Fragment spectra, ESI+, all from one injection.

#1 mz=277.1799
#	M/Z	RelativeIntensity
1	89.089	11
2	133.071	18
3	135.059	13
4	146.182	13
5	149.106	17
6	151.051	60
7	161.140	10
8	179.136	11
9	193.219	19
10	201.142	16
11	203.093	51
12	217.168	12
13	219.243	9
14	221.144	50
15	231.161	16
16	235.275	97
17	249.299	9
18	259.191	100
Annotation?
Ion formula C17H25O3+; adduct and structure open. A better scan would help confirm this. Some main peaks are unassigned, so the spectrum may be mixed. RT 13.1 min.

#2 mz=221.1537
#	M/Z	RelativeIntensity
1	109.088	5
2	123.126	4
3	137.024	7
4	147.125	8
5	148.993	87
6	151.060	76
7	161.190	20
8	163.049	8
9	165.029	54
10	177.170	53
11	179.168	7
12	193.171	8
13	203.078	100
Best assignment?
Ion formula C14H21O2+; adduct and structure open. A better scan would help confirm this. Some main peaks are unassigned, so the spectrum may be mixed. RT 13.0 min.

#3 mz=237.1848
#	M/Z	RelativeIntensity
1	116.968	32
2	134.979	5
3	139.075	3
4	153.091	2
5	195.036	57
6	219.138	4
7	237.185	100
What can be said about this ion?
C15H25O2+; most likely C15H24O2 as [M+H]+. No structure assigned. RT 14.7 min.

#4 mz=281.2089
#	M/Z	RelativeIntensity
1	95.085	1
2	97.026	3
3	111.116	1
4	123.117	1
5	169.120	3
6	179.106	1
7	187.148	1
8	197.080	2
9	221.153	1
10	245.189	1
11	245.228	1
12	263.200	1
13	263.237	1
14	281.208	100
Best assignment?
Mass differences fit 2 H2O to 245.189. Low-mass fragments fit 111.116 C8H15+, 95.085 C7H11+. No formula scored well. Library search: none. RT 13.1 min.

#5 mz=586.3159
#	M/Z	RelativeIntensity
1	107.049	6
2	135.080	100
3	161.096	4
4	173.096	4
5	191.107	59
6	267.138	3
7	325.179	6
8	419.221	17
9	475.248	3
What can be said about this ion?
[M+NH4]+ of C36H40O6; best candidate, uncertain: CC(C)(c1ccc(O)cc1)c1ccc(OCC(O)COc2ccc(C(C)(C)c3ccc(OCC4CO4)cc3)cc2)cc1. Class: Benzene and substituted derivatives. RT 14.3 min.
Ranked candidates for C36H40O6 [M+NH4]+: CC(C)(c1ccc(O)cc1)c1ccc(OCC(O)COc2ccc(C(C)(C)c3ccc(OCC4CO4)cc3)cc2)cc1 0.57; CC1(C)c2ccc(cc2)OCC(O)COc2ccc(cc2)C(C)(C)c2ccc(cc2)OCC(O)COc2ccc1cc2 0.12; none of these 0.31
Peaks: m/z 107.049 C7H7O+; m/z 135.080 C9H11O+; m/z 191.107 C12H15O2+; m/z 325.179 C21H25O3+; m/z 419.221 C27H31O4+

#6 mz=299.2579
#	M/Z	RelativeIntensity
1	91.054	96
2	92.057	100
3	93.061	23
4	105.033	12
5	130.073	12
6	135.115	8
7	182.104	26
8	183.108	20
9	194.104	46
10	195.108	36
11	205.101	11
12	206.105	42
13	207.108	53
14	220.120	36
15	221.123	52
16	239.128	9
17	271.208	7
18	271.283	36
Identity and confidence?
Ion formula C18H35O3+; adduct and structure open. A better scan would help confirm this. Some main peaks are unassigned, so the spectrum may be mixed. RT 15.3 min.

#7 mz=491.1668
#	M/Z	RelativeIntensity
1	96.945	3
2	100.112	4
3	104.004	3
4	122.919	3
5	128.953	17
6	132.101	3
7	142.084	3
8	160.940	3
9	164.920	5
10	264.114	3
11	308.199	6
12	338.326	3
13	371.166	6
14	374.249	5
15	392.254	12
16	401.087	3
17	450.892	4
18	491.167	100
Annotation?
Ion formula probably C26H28NaO8+. Another ion of the same compound would help confirm this. RT 14.4 min.

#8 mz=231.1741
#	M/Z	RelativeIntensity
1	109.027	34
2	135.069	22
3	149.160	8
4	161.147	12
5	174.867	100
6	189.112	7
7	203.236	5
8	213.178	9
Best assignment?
Ion formula C16H23O+; adduct and structure open. A better scan would help confirm this. Some main peaks are unassigned, so the spectrum may be mixed. RT 15.2 min.

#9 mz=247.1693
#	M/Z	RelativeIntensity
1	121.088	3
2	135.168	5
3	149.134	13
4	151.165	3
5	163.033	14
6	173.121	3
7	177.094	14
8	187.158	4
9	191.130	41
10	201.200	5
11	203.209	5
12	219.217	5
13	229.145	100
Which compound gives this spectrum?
Ion formula C16H23O2+; adduct and structure open. A better scan would help confirm this. Some main peaks are unassigned, so the spectrum may be mixed. RT 15.1 min.

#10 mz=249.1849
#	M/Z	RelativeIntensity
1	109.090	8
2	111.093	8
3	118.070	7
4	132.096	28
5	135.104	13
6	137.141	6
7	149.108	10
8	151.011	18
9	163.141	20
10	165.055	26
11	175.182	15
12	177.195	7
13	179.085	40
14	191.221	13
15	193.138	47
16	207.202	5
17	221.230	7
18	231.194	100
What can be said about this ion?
Ion formula C16H25O2+; adduct and structure open. A better scan would help confirm this. Some main peaks are unassigned, so the spectrum may be mixed. RT 14.7 min.

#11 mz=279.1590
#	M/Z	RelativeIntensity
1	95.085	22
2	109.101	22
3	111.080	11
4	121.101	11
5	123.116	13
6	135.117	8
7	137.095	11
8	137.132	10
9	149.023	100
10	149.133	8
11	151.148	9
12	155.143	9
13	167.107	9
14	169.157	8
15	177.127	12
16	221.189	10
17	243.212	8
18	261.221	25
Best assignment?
C16H23O4+; most likely C16H22O4 as [M+H]+. No structure assigned. RT 15.2 min.
Ranked candidates for C16H22O4 [M+H]+: Dibutyl phthalate, CCCCOC(=O)c1ccccc1C(=O)OCCCC 0.20; Diisobutyl phthalate, CC(C)COC(=O)c1ccccc1C(=O)OCC(C)C 0.11; MEHP, CCCCC(CC)COC(=O)c1ccccc1C(=O)O 0.06; Octyl hydrogen phthalate, CCCCCCCCOC(=O)c1ccccc1C(=O)O 0.04; none of these 0.59
Peaks: m/z 95.085 C7H11+; m/z 109.101 C8H13+; m/z 111.080 C7H11O+; m/z 121.101 C9H13+; m/z 123.116 C9H15+; m/z 135.117 C10H15+; m/z 137.095 C9H13O+; m/z 137.132 C10H17+; m/z 149.023 C8H5O3+; m/z 149.133 C11H17+; m/z 151.148 C11H19+; m/z 155.143 C10H19O+; m/z 167.107 C10H15O2+; m/z 177.127 C12H17O+

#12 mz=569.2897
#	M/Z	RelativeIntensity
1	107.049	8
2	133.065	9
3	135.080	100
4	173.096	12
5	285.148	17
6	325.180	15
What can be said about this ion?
Tentatively CC(C)(c1ccc(O)cc1)c1ccc(OCC(O)COc2ccc(C(C)(C)c3ccc(OCC4CO4)cc3)cc2)cc1 or a related isomer (C36H40O6, [M+H]+). RT 13.4 min.
Ranked candidates for C36H40O6 [M+H]+: CC1(C)c2ccc(cc2)OCC(O)COc2ccc(cc2)C(C)(C)c2ccc(cc2)OCC(O)COc2ccc1cc2 0.30; CC(C)(c1ccc(O)cc1)c1ccc(OCC(O)COc2ccc(C(C)(C)c3ccc(OCC4CO4)cc3)cc2)cc1 0.25; none of these 0.45
Peaks: m/z 107.049 C7H7O+; m/z 133.065 C9H9O+; m/z 135.080 C9H11O+; m/z 173.096 C12H13O+; m/z 285.148 C18H21O3+; m/z 325.180 C21H25O3+

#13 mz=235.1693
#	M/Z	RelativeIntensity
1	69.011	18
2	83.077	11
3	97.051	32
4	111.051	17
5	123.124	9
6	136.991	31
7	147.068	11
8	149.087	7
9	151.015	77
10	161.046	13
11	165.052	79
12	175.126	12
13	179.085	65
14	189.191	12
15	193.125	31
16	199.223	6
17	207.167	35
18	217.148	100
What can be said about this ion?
Ion formula C15H23O2+; adduct and structure open. A better scan would help confirm this. Some main peaks are unassigned, so the spectrum may be mixed. RT 13.9 min.

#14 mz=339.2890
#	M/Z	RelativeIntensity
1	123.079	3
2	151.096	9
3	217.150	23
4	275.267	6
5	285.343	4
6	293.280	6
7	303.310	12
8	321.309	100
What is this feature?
Ion formula C21H39O3+; adduct and structure open. A better scan would help confirm this. Some main peaks are unassigned, so the spectrum may be mixed. RT 15.8 min.

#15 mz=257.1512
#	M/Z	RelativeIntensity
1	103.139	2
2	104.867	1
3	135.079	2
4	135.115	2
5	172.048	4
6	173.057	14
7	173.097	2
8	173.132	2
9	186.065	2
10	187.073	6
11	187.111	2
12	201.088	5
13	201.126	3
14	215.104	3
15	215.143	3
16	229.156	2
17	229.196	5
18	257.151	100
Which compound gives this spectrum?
Ion formula probably C15H22NaO2+. RT 13.5 min.
Peaks: m/z 135.079 C9H11O+; m/z 173.057 C9H10NaO2+; m/z 173.097 C12H13O+; m/z 173.132 C13H17+; m/z 186.065 C10H11NaO2+•; m/z 187.073 C10H12NaO2+; m/z 187.111 C13H15O+; m/z 201.088 C11H14NaO2+; m/z 201.126 C14H17O+; m/z 215.104 C12H16NaO2+; m/z 215.143 C15H19O+; m/z 229.156 C14H22NaO+; m/z 257.151 C15H22NaO2+ precursor

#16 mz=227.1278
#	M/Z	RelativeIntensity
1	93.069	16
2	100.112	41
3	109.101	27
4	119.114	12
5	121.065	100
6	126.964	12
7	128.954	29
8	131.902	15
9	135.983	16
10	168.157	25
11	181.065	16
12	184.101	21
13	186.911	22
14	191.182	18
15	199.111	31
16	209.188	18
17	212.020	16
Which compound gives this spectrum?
Ion formula probably C12H19O4+. RT 15.8 min.

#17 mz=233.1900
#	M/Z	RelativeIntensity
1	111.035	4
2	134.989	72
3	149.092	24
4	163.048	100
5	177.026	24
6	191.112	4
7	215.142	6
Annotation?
Ion formula C16H25O+; adduct and structure open. A better scan would help confirm this. Some main peaks are unassigned, so the spectrum may be mixed. RT 15.1 min.

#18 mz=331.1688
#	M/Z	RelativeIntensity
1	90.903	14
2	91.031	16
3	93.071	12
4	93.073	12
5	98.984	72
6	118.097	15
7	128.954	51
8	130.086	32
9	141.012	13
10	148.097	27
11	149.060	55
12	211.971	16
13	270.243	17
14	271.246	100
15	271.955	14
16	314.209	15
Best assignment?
Low-mass fragments fit 148.097 C6H14NO3+, 130.086 C6H12NO2+, 118.097 C4H12N3O+. No formula scored well. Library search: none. RT 13.8 min.

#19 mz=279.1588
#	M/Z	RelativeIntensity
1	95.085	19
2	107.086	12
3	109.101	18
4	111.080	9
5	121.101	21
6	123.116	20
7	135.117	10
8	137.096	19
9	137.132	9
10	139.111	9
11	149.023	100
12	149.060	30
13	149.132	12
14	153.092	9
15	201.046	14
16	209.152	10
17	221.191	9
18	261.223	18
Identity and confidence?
C16H23O4+; most likely C16H22O4 as [M+H]+. No structure assigned. Class: Benzene and substituted derivatives. RT 13.2 min.
Ranked candidates for C16H22O4 [M+H]+: Dibutyl phthalate, CCCCOC(=O)c1ccccc1C(=O)OCCCC 0.17; Diisobutyl phthalate, CC(C)COC(=O)c1ccccc1C(=O)OCC(C)C 0.14; Octyl hydrogen phthalate, CCCCCCCCOC(=O)c1ccccc1C(=O)O 0.05; di-sec-butyl phthalate, CCC(C)OC(=O)c1ccccc1C(=O)OC(C)CC 0.03; none of these 0.61
Peaks: m/z 95.085 C7H11+; m/z 107.086 C8H11+; m/z 109.101 C8H13+; m/z 111.080 C7H11O+; m/z 121.101 C9H13+; m/z 123.116 C9H15+; m/z 135.117 C10H15+; m/z 137.096 C9H13O+; m/z 137.132 C10H17+; m/z 149.023 C8H5O3+; m/z 149.060 C9H9O2+; m/z 149.132 C11H17+; m/z 153.092 C9H13O2+; m/z 209.152 C13H21O2+

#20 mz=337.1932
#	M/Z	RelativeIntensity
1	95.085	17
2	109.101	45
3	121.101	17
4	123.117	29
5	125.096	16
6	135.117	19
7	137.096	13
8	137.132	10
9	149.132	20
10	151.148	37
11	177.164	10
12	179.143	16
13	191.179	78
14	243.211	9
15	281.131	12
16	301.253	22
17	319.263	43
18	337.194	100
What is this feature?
Mass differences fit C4H8 to 281.131. Low-mass fragments fit 151.148 C11H19+, 149.132 C11H17+, 137.132 C10H17+, 137.096 C9H13O+, 135.117 C10H15+, 125.096 C8H13O+, 123.117 C9H15+, 121.101 C9H13+, 109.101 C8H13+, 95.085 C7H11+. No formula scored well. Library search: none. RT 14.6 min.

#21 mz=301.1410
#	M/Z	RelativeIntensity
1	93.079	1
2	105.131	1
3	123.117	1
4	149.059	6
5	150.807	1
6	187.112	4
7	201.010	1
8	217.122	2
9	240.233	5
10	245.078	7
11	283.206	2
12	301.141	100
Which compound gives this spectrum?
Ion formula probably C16H22NaO4+. RT 14.1 min.
Peaks: m/z 123.117 C9H15+; m/z 149.059 C9H9O2+; m/z 187.112 C13H15O+; m/z 217.122 C14H17O2+; m/z 245.078 C12H14NaO4+; m/z 301.141 C16H22NaO4+ precursor

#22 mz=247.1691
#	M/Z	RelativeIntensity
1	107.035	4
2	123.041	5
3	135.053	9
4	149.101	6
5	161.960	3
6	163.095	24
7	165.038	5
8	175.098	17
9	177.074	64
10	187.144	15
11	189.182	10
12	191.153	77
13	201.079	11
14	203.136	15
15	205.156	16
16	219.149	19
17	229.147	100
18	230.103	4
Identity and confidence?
Ion formula C16H23O2+; adduct and structure open. A better scan would help confirm this. Some main peaks are unassigned, so the spectrum may be mixed. RT 13.6 min.

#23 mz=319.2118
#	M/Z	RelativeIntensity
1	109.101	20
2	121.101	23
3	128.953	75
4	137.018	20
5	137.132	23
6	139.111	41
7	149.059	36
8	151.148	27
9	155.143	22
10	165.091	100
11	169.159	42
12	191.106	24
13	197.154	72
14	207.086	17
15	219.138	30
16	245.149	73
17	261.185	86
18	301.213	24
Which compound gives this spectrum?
Low-mass fragments fit 169.159 C11H21O+, 155.143 C10H19O+, 151.148 C11H19+, 137.132 C10H17+, 109.101 C8H13+. No formula scored well. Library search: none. RT 15.6 min.

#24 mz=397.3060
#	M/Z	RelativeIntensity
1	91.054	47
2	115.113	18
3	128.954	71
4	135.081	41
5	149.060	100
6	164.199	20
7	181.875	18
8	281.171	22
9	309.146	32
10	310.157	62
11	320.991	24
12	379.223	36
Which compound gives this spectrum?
Ion formula probably C22H41N2O4+. A better scan would help confirm this. Some main peaks are unassigned, so the spectrum may be mixed. RT 15.5 min.

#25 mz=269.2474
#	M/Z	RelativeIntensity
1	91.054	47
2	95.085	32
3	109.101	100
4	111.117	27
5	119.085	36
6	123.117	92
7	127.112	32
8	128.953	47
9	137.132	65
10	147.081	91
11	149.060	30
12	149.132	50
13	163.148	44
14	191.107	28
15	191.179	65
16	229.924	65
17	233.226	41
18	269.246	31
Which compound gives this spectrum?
C17H33O2+; most likely C17H32O2 as [M+H]+. No structure assigned. RT 13.5 min.
Peaks: m/z 91.054 C7H7+; m/z 95.085 C7H11+; m/z 109.101 C8H13+; m/z 111.117 C8H15+; m/z 119.085 C9H11+; m/z 123.117 C9H15+; m/z 127.112 C8H15O+; m/z 137.132 C10H17+; m/z 191.179 C14H23+; m/z 233.226 C17H29+; m/z 269.246 C17H33O2+ precursor

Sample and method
Organism or sample type: Homo sapiens
Acquired on: LTQ Orbitrap Velos
Study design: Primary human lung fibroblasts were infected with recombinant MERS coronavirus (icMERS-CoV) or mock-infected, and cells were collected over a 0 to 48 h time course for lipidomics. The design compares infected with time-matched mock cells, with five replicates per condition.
Time: 24 h
Treatment: icMERS-CoV infection
Material: primary lung fibroblasts
Method: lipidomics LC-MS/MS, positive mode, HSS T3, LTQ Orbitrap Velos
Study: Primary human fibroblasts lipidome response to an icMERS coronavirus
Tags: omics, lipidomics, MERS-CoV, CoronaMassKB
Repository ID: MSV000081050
